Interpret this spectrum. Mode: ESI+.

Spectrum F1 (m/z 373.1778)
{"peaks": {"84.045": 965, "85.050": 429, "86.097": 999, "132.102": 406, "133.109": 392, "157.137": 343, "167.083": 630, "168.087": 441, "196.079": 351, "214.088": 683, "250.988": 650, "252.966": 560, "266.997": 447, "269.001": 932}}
Tentative composition C16H26N3O7+. The selected precursor is its M+1 isotope peak. Retention 458 s.

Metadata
Source given for the study: vinegar
Instrument: Agilent 5977B,  TripleTOF5600
Run details: material: commercial vinegar
Dataset: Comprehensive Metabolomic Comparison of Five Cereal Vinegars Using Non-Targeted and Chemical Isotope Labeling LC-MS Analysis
Keywords: GC-MS, LC-MS
